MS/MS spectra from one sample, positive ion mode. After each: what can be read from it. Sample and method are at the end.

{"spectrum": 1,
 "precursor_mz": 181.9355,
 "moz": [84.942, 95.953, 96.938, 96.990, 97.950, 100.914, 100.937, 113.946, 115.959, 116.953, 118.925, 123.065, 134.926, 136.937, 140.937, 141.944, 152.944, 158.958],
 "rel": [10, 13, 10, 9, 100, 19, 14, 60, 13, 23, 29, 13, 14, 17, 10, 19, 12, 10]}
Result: Likely inorganic or metal-containing ion. RT 1.3 min.

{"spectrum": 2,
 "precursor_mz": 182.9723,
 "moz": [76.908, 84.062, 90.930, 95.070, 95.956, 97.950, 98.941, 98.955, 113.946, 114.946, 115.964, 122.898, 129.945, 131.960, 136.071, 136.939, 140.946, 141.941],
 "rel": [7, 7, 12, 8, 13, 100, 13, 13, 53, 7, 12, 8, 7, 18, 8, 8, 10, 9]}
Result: Likely inorganic or metal-containing ion. RT 1.4 min.

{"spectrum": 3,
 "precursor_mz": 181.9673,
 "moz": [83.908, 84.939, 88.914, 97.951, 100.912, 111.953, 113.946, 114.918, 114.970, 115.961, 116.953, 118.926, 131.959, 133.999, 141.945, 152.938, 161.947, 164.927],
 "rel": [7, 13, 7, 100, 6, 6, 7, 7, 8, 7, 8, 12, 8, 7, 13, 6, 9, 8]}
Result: Likely inorganic or metal-containing ion. RT 2.0 min.

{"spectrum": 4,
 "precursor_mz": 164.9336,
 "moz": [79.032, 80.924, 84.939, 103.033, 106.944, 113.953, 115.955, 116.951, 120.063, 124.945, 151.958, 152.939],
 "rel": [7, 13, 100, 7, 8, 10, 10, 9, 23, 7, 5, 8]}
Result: Likely inorganic or metal-containing ion. RT 2.1 min.

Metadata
Instrument: maXis
Run type: blank
Method: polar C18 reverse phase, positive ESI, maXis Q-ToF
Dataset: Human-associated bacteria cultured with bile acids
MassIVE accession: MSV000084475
